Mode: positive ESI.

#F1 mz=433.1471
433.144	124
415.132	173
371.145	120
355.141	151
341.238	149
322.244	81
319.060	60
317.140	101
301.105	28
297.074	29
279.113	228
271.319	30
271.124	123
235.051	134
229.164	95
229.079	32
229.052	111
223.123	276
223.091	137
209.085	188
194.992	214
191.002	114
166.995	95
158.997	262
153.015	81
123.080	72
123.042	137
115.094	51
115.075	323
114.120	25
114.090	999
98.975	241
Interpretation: Ion formula C20H26NaO9+; adduct and structure open. Another ion of the same compound would help confirm this. Some main peaks are unassigned, so the spectrum may be mixed. It comes off at 4.8 min.

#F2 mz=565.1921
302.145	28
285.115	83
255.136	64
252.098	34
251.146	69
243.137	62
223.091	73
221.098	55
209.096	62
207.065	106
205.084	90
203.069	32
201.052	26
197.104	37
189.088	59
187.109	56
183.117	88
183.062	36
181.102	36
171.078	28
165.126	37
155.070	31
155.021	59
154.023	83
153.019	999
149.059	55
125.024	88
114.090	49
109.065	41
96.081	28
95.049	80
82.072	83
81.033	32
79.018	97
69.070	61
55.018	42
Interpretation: Tentative composition C27H33O13+. A better scan would help confirm this. It comes off at 5.4 min.

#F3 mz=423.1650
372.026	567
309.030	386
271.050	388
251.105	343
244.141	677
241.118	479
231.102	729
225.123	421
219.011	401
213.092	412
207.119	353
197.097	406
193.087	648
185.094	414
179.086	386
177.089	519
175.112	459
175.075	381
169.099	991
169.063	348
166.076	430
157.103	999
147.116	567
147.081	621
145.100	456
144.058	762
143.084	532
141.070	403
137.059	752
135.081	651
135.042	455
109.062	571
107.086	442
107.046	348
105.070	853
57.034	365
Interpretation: Tentative composition C21H27O9+. It comes off at 5.4 min.

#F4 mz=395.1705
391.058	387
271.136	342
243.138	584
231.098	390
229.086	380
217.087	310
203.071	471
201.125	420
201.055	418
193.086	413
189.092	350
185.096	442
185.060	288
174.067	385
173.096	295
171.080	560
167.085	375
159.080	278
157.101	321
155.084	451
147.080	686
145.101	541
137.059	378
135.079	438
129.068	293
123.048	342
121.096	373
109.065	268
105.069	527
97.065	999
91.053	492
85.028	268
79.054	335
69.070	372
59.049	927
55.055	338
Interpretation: Tentative composition C20H27O8+. It comes off at 5.1 min.
Peak formulas, by exact mass: 243.138: C16H19O2+ | 229.086: C14H13O3+ | 203.071: C12H11O3+ | 201.055: C12H9O3+ | 193.086: C11H13O3+ | 185.096: C13H13O+ | 185.060: C12H9O2+ | 174.067: C11H10O2+• | 173.096: C12H13O+ | 171.080: C12H11O+ | 167.085: C13H11+ | 159.080: C11H11O+ | 157.101: C12H13+ | 147.080: C10H11O+ | 145.101: C11H13+ | 137.059: C8H9O2+ | 135.079: C9H11O+ | 109.065: C7H9O+ | 105.069: C8H9+ | 97.065: C6H9O+ | 85.028: C4H5O2+ | 79.054: C6H7+ | 69.070: C5H9+ | 59.049: C3H7O+ | 55.055: C4H7+

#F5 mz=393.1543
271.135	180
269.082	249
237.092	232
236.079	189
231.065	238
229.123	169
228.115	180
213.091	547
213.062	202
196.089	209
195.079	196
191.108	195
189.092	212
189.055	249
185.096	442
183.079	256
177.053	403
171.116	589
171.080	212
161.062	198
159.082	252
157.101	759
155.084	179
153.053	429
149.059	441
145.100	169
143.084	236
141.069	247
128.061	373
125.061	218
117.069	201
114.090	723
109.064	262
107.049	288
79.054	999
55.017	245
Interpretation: C20H25O8+; most likely C20H24O8 as [M+H]+. No structure assigned. It comes off at 4.8 min.
Peak formulas, by exact mass: 231.065: C13H11O4+ | 213.091: C14H13O2+ | 189.055: C11H9O3+ | 185.096: C13H13O+ | 177.053: C10H9O3+ | 171.116: C13H15+ | 171.080: C12H11O+ | 157.101: C12H13+ | 153.053: C8H9O3+ | 149.059: C9H9O2+ | 145.100: C11H13+ | 141.069: C11H9+ | 117.069: C9H9+ | 109.064: C7H9O+ | 107.049: C7H7O+ | 79.054: C6H7+ | 55.017: C3H3O+

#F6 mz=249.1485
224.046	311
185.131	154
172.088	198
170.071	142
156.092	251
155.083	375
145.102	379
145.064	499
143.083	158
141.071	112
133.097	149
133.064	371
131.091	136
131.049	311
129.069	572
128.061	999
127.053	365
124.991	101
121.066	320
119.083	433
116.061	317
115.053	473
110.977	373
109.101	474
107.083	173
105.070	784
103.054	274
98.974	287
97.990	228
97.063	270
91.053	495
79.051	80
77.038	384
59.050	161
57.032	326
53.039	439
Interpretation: C15H21O3+; most likely C15H20O3 as [M+H]+. No structure assigned. It comes off at 5.0 min.
Peak formulas, by exact mass: 172.088: C12H12O+• | 145.064: C10H9O+ | 133.064: C9H9O+ | 131.049: C9H7O+ | 129.069: C10H9+ | 128.061: C10H8+• | 109.101: C8H13+ | 105.070: C8H9+ | 103.054: C8H7+ | 91.053: C7H7+ | 77.038: C6H5+ | 59.050: C3H7O+ | 57.032: C3H5O+ | 53.039: C4H5+
Ranked candidates for C15H20O3 [M+H]+: Micheliolide, C=C1C(=O)OC2C1CCC(C)=C1CCC(C)(O)C12, p=0.11 | C=C1C(=O)OC2CC3(C)C(CCC(C)=O)C3CC12, p=0.03 | not listed, p=0.86

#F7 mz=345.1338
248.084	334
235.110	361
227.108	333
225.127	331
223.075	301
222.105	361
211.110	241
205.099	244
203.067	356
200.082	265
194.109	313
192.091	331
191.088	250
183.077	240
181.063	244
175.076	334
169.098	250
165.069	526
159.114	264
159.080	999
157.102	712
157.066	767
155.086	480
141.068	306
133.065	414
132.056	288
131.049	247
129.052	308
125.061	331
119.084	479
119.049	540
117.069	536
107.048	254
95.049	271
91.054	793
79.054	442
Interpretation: C19H21O6+; most likely C19H20O6 as [M+H]+. No structure assigned. It comes off at 5.4 min.

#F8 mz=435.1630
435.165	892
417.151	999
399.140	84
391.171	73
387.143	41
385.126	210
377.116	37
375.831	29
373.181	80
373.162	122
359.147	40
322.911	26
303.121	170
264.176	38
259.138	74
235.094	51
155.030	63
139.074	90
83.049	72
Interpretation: Neutral losses: H2O to 417.151, C5H8O4 to 303.121. Small ions: 83.049 C5H7O+. It comes off at 5.2 min.

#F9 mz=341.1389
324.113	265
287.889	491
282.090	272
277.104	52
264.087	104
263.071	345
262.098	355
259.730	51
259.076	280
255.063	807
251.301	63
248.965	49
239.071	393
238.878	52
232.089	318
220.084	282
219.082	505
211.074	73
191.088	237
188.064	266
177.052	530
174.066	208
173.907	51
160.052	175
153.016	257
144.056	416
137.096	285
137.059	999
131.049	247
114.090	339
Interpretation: Tentative composition C20H21O5+. May be an in-source fragment. It comes off at 5.6 min.

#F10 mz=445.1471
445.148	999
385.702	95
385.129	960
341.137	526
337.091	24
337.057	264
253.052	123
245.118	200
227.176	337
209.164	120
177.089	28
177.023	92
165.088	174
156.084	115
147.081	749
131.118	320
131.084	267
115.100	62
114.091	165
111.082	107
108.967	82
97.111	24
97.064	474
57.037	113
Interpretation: Tentative composition C21H26NaO9+. It comes off at 5.3 min.
Peak formulas, by exact mass: 445.148: precursor | 385.129: C21H21O7+ | 341.137: C20H21O5+ | 253.052: C6H14NaO9+ | 245.118: C15H17O3+ | 165.088: C8H14NaO2+ | 147.081: C10H11O+ | 97.064: C6H9O+

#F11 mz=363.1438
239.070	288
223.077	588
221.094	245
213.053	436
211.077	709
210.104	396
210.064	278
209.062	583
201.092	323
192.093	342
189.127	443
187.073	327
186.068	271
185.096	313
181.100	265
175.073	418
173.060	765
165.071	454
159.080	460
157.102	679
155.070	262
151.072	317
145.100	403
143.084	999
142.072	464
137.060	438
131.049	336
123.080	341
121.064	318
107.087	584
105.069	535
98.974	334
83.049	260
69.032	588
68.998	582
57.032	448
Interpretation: C19H23O7+; most likely C19H22O7 as [M+H]+. No structure assigned. It comes off at 5.4 min.
Peak formulas, by exact mass: 210.104: C15H14O+• | 192.093: C15H12+• | 189.127: C13H17O+ | 186.068: C12H10O2+• | 185.096: C13H13O+ | 173.060: C11H9O2+ | 159.080: C11H11O+ | 157.102: C12H13+ | 155.070: C8H11O3+ | 145.100: C11H13+ | 143.084: C11H11+ | 137.060: C8H9O2+ | 131.049: C9H7O+ | 123.080: C8H11O+ | 121.064: C8H9O+ | 105.069: C8H9+ | 83.049: C5H7O+ | 68.998: C3HO2+ | 57.032: C3H5O+
Ranked candidates for C19H22O7 [M+H]+: Deacetylorientalide, C=C(C)C(=O)OC1C(O)C(C=O)=CCCC(CO)=CC2OC(=O)C(=C)C21, p=0.13 | not listed, p=0.87

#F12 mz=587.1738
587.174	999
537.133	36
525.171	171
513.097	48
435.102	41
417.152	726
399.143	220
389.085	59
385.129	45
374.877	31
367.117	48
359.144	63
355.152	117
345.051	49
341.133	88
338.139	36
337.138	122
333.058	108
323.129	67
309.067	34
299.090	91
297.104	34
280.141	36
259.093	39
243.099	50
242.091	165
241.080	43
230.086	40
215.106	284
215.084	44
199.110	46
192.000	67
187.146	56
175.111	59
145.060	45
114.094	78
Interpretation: C27H32NaO13+; most likely C27H32O13 as [M+Na]+. No structure assigned. It comes off at 5.5 min.
Peak formulas, by exact mass: 587.174: precursor | 525.171: C26H30NaO10+ | 417.152: C20H26NaO8+ | 399.143: C22H23O7+ | 385.129: C21H21O7+ | 367.117: C21H19O6+ | 333.058: C14H14NaO8+ | 299.090: C15H16NaO5+ | 259.093: C13H16NaO4+ | 243.099: C13H16NaO3+ | 242.091: C13H15NaO3+• | 215.106: C14H15O2+ | 175.111: C12H15O+

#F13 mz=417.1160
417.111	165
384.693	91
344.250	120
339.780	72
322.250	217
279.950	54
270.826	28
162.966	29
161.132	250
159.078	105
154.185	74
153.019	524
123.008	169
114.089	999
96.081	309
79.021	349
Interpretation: Tentative composition C19H22NaO9+. Another ion of the same compound would help confirm this. It comes off at 4.9 min.

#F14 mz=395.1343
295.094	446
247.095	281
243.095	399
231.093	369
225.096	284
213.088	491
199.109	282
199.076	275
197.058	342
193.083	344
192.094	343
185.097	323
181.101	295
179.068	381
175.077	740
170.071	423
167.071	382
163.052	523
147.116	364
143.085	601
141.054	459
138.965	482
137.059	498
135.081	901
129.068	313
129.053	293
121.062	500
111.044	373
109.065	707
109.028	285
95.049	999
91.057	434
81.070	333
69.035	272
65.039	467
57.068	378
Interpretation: Tentative composition C19H23O9+. It comes off at 4.8 min.

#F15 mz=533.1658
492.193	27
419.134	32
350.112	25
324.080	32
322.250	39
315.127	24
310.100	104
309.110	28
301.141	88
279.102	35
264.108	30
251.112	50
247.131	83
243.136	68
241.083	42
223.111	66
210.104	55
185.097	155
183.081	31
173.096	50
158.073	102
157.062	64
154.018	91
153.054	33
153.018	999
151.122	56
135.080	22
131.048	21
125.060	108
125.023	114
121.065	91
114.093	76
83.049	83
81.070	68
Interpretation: Tentative composition C26H29O12+. It comes off at 5.4 min.
Peak formulas, by exact mass: 251.112: C10H19O7+ | 223.111: C16H15O+ | 173.096: C12H13O+ | 158.073: C11H10O+• | 153.018: C7H5O4+ | 125.060: C7H9O2+ | 125.023: C6H5O3+ | 121.065: C8H9O+ | 83.049: C5H7O+ | 81.070: C6H9+

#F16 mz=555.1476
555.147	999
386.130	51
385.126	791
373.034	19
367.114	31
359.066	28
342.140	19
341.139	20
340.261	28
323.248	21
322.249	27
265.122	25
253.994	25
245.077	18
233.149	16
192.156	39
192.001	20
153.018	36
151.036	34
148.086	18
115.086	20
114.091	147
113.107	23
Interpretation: C26H28NaO12+; most likely C26H28O12 as [M+Na]+. No structure assigned. It comes off at 5.2 min.
Peak formulas, by exact mass: 555.147: precursor | 385.126: C19H22NaO7+ | 153.018: C7H5O4+ | 151.036: C6H8NaO3+
Ranked candidates for C26H28O12 [M+Na]+: C=C(C)C1C2OC(=O)C1C1(O)C3OC3C3(CC(C(C)OC(=O)c4cc(O)c(O)c(O)c4)C(=O)O3)C1(C)C2O, p=0.11 | not listed, p=0.89

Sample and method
Organism: Austrobuxus carunculatus
Preparation in this study: Fruit extracted with ethyl acetate; Agilent 6540 Q-TOF LC-MS/MS, DDA, positive ionisation.
Method: Agilent 6540 Q-TOF, DDA, positive mode
Material: fruit
Extract: ethyl acetate
Study: Austrobuxus carunculatus submission
